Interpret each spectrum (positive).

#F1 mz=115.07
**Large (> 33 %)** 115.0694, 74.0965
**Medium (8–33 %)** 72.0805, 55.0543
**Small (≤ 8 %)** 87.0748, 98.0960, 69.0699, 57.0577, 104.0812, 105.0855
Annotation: Unknown. RT 516 s.

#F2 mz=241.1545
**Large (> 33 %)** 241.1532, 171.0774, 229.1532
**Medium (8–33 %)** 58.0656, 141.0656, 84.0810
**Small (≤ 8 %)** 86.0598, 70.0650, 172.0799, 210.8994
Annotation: Fragments with one fitting formula: 141.0656 C6H9N2O2+, 86.0598 C4H8NO+, 84.0810 C5H10N+, 70.0650 C4H8N+, 58.0656 C3H8N+. Often a marker: 84.0810 (lysine or pipecolate immonium); isomers are possible. RT 516 s.

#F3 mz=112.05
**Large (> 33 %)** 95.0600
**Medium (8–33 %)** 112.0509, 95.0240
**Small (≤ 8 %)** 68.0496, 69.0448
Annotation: Fragments with one fitting formula: 95.0240 C4H3N2O+, 68.0496 C4H6N+. RT 516 s.

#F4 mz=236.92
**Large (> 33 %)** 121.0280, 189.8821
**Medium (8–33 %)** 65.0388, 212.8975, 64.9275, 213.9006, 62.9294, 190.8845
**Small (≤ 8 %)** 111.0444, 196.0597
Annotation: Likely inorganic or metal-containing ion. RT 517 s.

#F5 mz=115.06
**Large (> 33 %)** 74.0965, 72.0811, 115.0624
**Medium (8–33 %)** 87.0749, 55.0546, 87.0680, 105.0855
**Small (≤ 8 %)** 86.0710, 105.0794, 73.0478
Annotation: Fragments with one fitting formula: 55.0546 C4H7+. RT 517 s.

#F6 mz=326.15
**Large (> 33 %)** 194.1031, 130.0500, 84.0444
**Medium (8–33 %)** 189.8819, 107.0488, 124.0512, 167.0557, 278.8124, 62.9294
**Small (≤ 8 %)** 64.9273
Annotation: Fragments with one fitting formula: 130.0500 C5H8NO3+, 107.0488 C7H7O+, 84.0444 C4H6NO+. Often a marker: 84.0444 (glutamate or glutamine fragment); isomers are possible. RT 517 s.

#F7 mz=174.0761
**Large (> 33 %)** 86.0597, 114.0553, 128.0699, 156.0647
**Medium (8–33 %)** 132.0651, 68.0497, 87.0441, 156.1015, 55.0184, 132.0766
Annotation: Fragments with one fitting formula: 132.0651 C5H10NO3+, 114.0553 C5H8NO2+, 87.0441 C4H7O2+, 86.0597 C4H8NO+, 68.0497 C4H6N+, 55.0184 C3H3O+. RT 518 s.

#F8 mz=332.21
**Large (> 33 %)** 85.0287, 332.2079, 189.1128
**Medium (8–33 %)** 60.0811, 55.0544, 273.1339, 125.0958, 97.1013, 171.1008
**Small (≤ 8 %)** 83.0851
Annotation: Fragments with one fitting formula: 125.0958 C8H13O+, 97.1013 C7H13+, 85.0287 C4H5O2+, 83.0851 C6H11+, 60.0811 C3H10N+, 55.0544 C4H7+. Often a marker: 85.0287 (the acylcarnitine marker); isomers are possible. RT 518 s.

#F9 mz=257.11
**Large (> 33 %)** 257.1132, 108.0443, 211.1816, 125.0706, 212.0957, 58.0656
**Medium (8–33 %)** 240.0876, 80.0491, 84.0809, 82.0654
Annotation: Fragments with one fitting formula: 84.0809 C5H10N+, 82.0654 C5H8N+, 80.0491 C5H6N+, 58.0656 C3H8N+. Often a marker: 84.0809 (lysine or pipecolate immonium); isomers are possible. RT 518 s.

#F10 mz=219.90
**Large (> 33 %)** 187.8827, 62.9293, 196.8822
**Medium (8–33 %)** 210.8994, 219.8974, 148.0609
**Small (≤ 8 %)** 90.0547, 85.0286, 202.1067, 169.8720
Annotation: Likely inorganic or metal-containing ion. RT 519 s.

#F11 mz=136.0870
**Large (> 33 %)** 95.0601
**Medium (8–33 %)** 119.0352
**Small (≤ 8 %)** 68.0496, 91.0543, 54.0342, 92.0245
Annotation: Fragments with one fitting formula: 95.0601 C5H7N2+, 91.0543 C7H7+, 68.0496 C4H6N+. RT 519 s.

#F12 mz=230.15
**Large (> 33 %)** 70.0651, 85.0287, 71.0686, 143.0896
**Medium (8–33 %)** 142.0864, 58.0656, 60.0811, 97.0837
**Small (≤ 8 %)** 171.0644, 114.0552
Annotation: Fragments with one fitting formula: 142.0864 C7H12NO2+, 114.0552 C5H8NO2+, 85.0287 C4H5O2+, 70.0651 C4H8N+, 60.0811 C3H10N+, 58.0656 C3H8N+. Often a marker: 85.0287 (the acylcarnitine marker), 70.0651 (proline immonium); isomers are possible. RT 519 s.

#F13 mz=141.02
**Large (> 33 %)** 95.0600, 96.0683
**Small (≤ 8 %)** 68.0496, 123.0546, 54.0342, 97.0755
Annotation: Not annotated. RT 520 s.

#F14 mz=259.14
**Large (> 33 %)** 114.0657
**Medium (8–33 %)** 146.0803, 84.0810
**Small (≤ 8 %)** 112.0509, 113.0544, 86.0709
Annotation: Fragments with one fitting formula: 114.0657 C4H8N3O+, 112.0509 C4H6N3O+, 84.0810 C5H10N+. RT 520 s.

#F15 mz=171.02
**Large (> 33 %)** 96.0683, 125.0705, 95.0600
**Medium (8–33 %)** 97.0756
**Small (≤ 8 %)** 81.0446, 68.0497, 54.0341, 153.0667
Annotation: Fragments with one fitting formula: 95.0600 C5H7N2+. RT 520 s.

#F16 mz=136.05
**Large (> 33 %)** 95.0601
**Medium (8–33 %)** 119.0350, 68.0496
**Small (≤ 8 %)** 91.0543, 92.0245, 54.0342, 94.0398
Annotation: Fragments with one fitting formula: 91.0543 C7H7+, 68.0496 C4H6N+. RT 520 s.

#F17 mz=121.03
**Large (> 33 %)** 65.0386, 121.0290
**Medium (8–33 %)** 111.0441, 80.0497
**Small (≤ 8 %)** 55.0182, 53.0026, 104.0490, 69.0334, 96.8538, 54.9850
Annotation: Fragments with one fitting formula: 65.0386 C5H5+, 55.0182 C3H3O+. RT 521 s.

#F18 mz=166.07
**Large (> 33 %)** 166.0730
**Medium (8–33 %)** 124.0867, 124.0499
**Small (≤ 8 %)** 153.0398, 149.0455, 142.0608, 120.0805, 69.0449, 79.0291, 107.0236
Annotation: Fragments with one fitting formula: 120.0805 C8H10N+, 107.0236 C5H3N2O+, 69.0449 C3H5N2+. Often a marker: 120.0805 (phenylalanine immonium); isomers are possible. RT 521 s.

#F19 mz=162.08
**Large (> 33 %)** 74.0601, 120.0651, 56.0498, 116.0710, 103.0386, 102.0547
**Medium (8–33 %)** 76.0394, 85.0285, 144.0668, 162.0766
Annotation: Fragments with one fitting formula: 56.0498 C3H6N+. RT 521 s.

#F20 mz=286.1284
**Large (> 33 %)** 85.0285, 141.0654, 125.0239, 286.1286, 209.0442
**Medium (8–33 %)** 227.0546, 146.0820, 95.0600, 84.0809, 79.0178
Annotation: Fragments with one fitting formula: 141.0654 C6H9N2O2+, 95.0600 C5H7N2+, 85.0285 C4H5O2+, 84.0809 C5H10N+, 79.0178 C5H3O+. RT 521 s.

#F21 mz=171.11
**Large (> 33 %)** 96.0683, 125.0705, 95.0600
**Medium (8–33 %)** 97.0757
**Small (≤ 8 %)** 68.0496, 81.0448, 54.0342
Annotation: Fragments with one fitting formula: 125.0705 C6H9N2O+, 97.0757 C5H9N2+, 95.0600 C5H7N2+. RT 522 s.

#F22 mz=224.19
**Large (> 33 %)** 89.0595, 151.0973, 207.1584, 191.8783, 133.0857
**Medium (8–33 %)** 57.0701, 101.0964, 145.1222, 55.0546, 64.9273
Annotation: Unassigned. RT 524 s.

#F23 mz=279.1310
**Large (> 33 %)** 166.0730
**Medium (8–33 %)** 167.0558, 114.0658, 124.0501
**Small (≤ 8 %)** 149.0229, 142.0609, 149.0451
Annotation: Fragments with one fitting formula: 114.0658 C4H8N3O+. RT 524 s.

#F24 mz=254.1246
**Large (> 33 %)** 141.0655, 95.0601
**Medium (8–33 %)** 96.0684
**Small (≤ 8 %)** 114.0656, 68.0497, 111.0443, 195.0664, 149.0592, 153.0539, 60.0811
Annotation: Fragments with one fitting formula: 141.0655 C6H9N2O2+, 95.0601 C5H7N2+. RT 524 s.

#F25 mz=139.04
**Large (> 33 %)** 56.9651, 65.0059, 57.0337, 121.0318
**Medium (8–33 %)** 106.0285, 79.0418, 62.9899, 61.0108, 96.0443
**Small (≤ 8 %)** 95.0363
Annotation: Fragments with one fitting formula: 57.0337 C3H5O+. RT 524 s.

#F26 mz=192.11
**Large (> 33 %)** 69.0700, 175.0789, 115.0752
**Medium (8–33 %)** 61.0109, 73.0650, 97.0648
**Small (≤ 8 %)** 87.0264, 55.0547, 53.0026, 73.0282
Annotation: Fragments with one fitting formula: 115.0752 C6H11O2+, 97.0648 C6H9O+, 73.0650 C4H9O+, 69.0700 C5H9+, 55.0547 C4H7+. RT 525 s.

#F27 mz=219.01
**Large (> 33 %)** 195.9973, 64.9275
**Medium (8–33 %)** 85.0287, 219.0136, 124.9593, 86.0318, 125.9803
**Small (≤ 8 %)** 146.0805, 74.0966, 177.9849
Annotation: Unassigned. RT 526 s.

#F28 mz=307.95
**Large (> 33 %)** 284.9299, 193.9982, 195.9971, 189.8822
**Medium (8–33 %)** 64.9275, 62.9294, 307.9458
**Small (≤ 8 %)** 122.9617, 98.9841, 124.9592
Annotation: Likely inorganic or metal-containing ion. RT 526 s.

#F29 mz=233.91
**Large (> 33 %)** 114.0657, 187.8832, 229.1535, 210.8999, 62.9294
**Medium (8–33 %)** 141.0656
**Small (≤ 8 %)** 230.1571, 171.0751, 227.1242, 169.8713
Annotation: Likely inorganic or metal-containing ion. This scan alone may not settle the call. RT 526 s.

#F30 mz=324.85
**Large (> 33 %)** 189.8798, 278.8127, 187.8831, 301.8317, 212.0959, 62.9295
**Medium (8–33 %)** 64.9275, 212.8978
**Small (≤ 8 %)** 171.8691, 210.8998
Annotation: Likely inorganic or metal-containing ion. RT 527 s.

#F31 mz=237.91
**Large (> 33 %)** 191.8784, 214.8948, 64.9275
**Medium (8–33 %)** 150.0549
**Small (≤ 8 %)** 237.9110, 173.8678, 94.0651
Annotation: Likely inorganic or metal-containing ion. RT 527 s.

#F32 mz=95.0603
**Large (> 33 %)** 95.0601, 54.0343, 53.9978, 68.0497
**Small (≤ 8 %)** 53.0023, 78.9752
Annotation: Fragments with one fitting formula: 68.0497 C4H6N+, 54.0343 C3H4N+. RT 527 s.

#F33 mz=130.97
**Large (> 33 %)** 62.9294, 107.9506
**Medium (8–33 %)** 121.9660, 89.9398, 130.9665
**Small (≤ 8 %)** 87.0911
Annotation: Likely inorganic or metal-containing ion. RT 527 s.

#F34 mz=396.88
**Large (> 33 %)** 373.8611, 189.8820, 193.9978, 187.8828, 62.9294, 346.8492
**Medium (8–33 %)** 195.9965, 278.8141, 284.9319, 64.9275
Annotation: Likely inorganic or metal-containing ion. RT 528 s.

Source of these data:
Organism or sample type: Homo sapiens
MS platform: Q Exactive
Study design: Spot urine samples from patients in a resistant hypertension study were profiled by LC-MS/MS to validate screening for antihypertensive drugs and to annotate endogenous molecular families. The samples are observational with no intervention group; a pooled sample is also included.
Method: pHILIC, Q Exactive, positive mode MS/MS
Material: urine
Clinical group: resistant hypertension patients
Extract: chloroform/methanol/water (1:3:1)
Smoking: NonSmoker
Dataset: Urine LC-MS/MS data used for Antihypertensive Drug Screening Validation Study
